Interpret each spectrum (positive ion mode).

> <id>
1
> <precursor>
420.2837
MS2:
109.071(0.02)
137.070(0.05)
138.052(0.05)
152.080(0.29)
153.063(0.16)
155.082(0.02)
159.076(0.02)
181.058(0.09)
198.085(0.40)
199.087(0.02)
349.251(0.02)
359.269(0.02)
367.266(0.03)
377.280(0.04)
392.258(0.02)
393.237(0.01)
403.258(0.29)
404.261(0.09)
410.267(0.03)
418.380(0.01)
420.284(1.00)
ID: C21H39N3NaO4+; most likely C21H39N3O4 as [M+Na]+. No structure assigned. Estimated probability 0.89. Elutes at 6.6 min.
Peaks: 420.284 C21H39N3NaO4+ precursor | 198.085 C6H13N3NaO3+ | 181.058 C6H10N2NaO3+ | 155.082 C7H11N2O2+ | 153.063 C5H10N2NaO2+ | 152.080 C5H11N3NaO+ | 138.052 C5H9NNaO2+ | 137.070 C7H9N2O+

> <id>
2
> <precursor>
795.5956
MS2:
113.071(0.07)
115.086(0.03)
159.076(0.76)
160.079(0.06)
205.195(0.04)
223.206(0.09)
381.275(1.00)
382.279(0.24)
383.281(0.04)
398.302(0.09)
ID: C42H79N6O8+; most likely C21H39N3O4 as [2M+H]+. No structure assigned. Another ion of the same compound would help confirm this. Estimated probability 0.73. Elutes at 6.6 min.
Peaks: 223.206 C15H27O+ | 205.195 C15H25+ | 159.076 C6H11N2O3+ | 113.071 C5H9N2O+

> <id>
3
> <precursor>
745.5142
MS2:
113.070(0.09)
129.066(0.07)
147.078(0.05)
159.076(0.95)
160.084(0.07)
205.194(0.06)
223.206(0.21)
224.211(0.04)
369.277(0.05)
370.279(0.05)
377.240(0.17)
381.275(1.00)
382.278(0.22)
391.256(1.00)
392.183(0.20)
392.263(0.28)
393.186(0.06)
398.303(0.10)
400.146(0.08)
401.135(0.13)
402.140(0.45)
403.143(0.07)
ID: Small ions: 159.076 C6H11N2O3+, 129.066 C5H9N2O2+. Formula: undetermined. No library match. Elutes at 6.6 min.

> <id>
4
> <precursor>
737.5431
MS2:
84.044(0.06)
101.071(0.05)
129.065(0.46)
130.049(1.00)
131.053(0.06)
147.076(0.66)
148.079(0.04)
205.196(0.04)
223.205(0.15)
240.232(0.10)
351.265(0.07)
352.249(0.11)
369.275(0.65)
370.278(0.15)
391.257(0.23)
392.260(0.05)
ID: Best ion formula, uncertain: C40H73N4O8+. Another ion of the same compound would help confirm this. Estimated probability 0.86. Elutes at 6.7 min.
Peaks: 391.257 C22H35N2O4+ | 369.275 C20H37N2O4+ | 351.265 C20H35N2O3+ | 240.232 C15H30NO+ | 223.205 C15H27O+ | 205.196 C15H25+ | 147.076 C5H11N2O3+ | 130.049 C5H8NO3+ | 129.065 C5H9N2O2+ | 101.071 C4H9N2O+ | 84.044 C4H6NO+

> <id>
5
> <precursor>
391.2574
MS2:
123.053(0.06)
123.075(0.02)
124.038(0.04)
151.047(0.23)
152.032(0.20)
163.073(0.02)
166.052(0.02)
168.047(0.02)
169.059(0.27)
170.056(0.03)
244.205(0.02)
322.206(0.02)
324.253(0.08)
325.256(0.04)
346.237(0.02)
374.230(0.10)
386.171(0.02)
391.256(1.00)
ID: C20H36N2NaO4+; most likely C20H36N2O4 as [M+Na]+. No structure assigned. Estimated probability 0.80. Elutes at 6.7 min.
Peaks: 391.256 C20H36N2NaO4+ precursor | 374.230 C20H33NNaO4+ (NH3 lost) | 324.253 C19H34NO3+ (CH2NNaO lost) | 244.205 C17H26N+ | 169.059 C5H10N2NaO3+ | 163.073 C8H12NaO2+ | 152.032 C5H7NNaO3+ | 151.047 C5H8N2NaO2+ | 124.038 C4H7NNaO2+

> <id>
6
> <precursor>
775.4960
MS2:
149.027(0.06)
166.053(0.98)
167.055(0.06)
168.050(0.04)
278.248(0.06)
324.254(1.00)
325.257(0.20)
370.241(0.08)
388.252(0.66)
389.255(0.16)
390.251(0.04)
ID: C40H75N2O8S2+; most likely C20H37NO4S as [2M+H]+. No structure assigned. Another ion of the same compound would help confirm this. Estimated probability 0.80. Elutes at 6.7 min.
Peaks: 388.252 C20H38NO4S+ | 370.241 C20H36NO3S+ | 166.053 C5H12NO3S+ | 149.027 C5H9O3S+

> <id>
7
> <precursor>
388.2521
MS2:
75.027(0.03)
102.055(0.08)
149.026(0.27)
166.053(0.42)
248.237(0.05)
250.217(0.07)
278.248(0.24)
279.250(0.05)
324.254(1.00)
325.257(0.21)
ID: C20H38NO4S+; most likely C20H37NO4S as [M+H]+. No structure assigned. Elutes at 6.7 min.

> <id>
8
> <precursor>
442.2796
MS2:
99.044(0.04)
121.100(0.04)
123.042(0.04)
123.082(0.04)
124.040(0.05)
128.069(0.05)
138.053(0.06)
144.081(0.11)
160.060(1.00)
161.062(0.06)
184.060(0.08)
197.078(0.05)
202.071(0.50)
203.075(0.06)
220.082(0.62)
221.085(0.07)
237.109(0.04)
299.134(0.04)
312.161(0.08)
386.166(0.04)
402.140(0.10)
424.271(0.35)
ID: Small ions: 160.060 C6H10NO4+, 144.081 C10H10N+. Formula: undetermined. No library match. Elutes at 6.8 min.

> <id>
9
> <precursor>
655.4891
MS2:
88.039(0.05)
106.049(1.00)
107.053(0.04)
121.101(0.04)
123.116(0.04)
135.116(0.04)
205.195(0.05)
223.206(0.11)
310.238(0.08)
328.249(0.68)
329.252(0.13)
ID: Composition C36H67N2O8+; not identified further. This scan alone may not settle the call. Estimated probability 0.94. Elutes at 6.9 min.
Peaks: 328.249 C18H34NO4+ | 310.238 C18H32NO3+ | 223.206 C15H27O+ | 205.195 C15H25+ | 106.049 C3H8NO3+ | 88.039 C3H6NO2+

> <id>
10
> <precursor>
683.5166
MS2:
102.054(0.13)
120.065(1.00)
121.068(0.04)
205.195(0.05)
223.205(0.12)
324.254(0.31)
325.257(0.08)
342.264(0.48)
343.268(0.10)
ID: Small ions: 120.065 C4H10NO3+, 102.054 C4H8NO2+. Formula: undetermined. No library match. Elutes at 6.9 min.

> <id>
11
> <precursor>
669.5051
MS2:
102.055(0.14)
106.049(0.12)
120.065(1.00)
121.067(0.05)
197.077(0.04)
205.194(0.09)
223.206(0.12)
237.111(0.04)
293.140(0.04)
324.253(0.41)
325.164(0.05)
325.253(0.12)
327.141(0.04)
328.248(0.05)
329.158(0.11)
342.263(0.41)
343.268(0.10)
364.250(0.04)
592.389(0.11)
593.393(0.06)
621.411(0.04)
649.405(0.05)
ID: Small ions: 120.065 C4H10NO3+, 106.049 C3H8NO3+, 102.055 C4H8NO2+. Formula: undetermined. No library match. Elutes at 6.9 min.

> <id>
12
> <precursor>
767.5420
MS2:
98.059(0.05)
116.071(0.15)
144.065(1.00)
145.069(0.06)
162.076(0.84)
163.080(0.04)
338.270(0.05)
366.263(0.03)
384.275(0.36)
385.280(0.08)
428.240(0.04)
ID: C42H75N2O10+; most likely C21H37NO5 as [2M+H]+. No structure assigned. Another ion of the same compound would help confirm this. Estimated probability 0.80. Elutes at 7.0 min.
Peaks: 384.275 C21H38NO5+ | 162.076 C6H12NO4+ | 144.065 C6H10NO3+ | 116.071 C5H10NO2+ | 98.059 C5H8NO+

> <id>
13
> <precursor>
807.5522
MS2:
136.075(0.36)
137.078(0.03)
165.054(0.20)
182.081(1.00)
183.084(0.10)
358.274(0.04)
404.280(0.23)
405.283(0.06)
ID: C48H75N2O8+; most likely C24H37NO4 as [2M+H]+. No structure assigned. Another ion of the same compound would help confirm this. Estimated probability 0.80. Elutes at 7.3 min.
Peaks: 404.280 C24H38NO4+ | 358.274 C23H36NO2+ | 182.081 C9H12NO3+ | 165.054 C9H9O3+ | 136.075 C8H10NO+

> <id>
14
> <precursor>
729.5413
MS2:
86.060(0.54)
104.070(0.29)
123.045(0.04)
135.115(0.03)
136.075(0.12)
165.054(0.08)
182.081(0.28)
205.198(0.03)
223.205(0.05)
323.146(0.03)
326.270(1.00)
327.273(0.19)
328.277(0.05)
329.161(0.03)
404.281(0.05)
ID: Small ions: 104.070 C4H10NO2+, 86.060 C4H8NO+. Formula: undetermined. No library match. Elutes at 7.3 min.

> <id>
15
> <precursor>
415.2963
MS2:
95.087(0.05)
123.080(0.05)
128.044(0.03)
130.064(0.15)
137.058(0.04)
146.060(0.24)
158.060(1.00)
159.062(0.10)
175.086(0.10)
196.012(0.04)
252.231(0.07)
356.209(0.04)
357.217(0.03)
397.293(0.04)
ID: Ranked ion formulas (unconfirmed): C25H39N2O3+ (61% of fragment height). The first would be C25H38N2O3 as [M+H]+. Under C25H39N2O3+: fragments: 252.231 C16H30NO+, 175.086 C10H11N2O+, 158.060 C10H8NO+, 146.060 C9H8NO+, 130.064 C9H8N+, 123.080 C8H11O+. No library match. Elutes at 7.4 min.

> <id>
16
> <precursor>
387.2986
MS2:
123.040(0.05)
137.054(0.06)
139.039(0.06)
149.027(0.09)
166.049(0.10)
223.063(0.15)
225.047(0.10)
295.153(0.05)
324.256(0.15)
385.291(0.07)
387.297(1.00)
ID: Composition C22H40N2NaO2+; not identified further. Another ion of the same compound would help confirm this. Elutes at 7.5 min.

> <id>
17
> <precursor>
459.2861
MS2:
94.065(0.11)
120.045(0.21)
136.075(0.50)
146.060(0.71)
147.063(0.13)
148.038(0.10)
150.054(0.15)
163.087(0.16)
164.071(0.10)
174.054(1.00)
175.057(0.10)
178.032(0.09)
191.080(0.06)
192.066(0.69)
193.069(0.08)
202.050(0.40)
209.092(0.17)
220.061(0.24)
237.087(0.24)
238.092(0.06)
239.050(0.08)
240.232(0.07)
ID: Best ion formula, uncertain: C26H39N2O5+. Estimated probability 0.56. Elutes at 7.6 min.
Peaks: 240.232 C15H30NO+ | 237.087 C11H13N2O4+ | 220.061 C11H10NO4+ | 209.092 C10H13N2O3+ | 202.050 C11H8NO3+ | 192.066 C10H10NO3+ | 191.080 C10H11N2O2+ | 174.054 C10H8NO2+ | 164.071 C9H10NO2+ | 163.087 C9H11N2O+ | 150.054 C8H8NO2+ | 146.060 C9H8NO+ | 136.075 C8H10NO+ | 120.045 C7H6NO+ | 94.065 C6H8N+

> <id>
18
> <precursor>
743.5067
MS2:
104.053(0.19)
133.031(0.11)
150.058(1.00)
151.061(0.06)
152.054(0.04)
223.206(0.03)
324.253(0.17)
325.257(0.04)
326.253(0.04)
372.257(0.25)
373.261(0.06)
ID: C40H75N2O6S2+; most likely C20H37NO3S as [2M+H]+. No structure assigned. Another ion of the same compound would help confirm this. Estimated probability 0.81. Elutes at 7.8 min.
Peaks: 372.257 C20H38NO3S+ | 324.253 C19H34NO3+ | 152.054 C4H10NO5+ | 150.058 C5H12NO2S+ | 133.031 C5H9O2S+ | 104.053 C4H10NS+

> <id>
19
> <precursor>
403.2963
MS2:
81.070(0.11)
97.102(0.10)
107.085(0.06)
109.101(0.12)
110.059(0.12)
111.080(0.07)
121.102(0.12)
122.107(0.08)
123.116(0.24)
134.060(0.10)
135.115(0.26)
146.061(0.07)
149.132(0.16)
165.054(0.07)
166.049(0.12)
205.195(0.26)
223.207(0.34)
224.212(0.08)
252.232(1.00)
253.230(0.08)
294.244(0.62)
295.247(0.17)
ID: Small ions: 111.080 C7H11O+, 109.101 C8H13+, 107.085 C8H11+, 81.070 C6H9+. Formula: undetermined. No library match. Elutes at 7.8 min.

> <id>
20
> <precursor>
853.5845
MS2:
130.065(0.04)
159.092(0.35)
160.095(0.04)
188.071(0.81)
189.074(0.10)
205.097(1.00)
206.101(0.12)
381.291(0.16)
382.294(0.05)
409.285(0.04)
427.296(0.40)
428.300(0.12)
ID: C52H77N4O6+; most likely C26H38N2O3 as [2M+H]+. No structure assigned. Another ion of the same compound would help confirm this. Estimated probability 0.84. Elutes at 7.9 min.
Peaks: 427.296 C29H37N3+• | 409.285 C26H37N2O2+ | 205.097 C11H13N2O2+ | 188.071 C11H10NO2+ | 159.092 C10H11N2+ | 130.065 C9H8N+

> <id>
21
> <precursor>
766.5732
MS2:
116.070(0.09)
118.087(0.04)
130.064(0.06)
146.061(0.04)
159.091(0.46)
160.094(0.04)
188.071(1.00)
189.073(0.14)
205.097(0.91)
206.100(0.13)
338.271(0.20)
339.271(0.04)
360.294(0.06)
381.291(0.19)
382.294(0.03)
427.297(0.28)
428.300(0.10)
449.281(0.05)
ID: Small ions: 159.091 C10H11N2+, 130.064 C9H8N+, 116.070 C5H10NO2+. Possible markers: 159.091 (tryptophan immonium). Formula: undetermined. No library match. Elutes at 7.9 min.

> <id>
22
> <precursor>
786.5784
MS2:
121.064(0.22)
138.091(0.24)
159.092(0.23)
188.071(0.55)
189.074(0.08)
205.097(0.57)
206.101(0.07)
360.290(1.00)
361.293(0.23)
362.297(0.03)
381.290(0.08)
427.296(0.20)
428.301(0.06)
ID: Small ions: 138.091 C8H12NO+, 121.064 C8H9O+. Formula: undetermined. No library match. Elutes at 7.9 min.

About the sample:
Acquired on: maXis
Study design: Crude synthetic mixtures of N-acyl amides, made with fatty acids of different chain lengths and unsaturation, were analysed by LC-MS/MS. The spectra serve as reference standards for reverse metabolomics searches of public datasets. There is no biological comparison.
Run type: standard
Material: synthetic N-acyl amide mixture from C15:1 fatty acid
Method: LC-MS/MS positive mode, maXis Q-ToF
Project: Synthetic mixtures of acyl amides
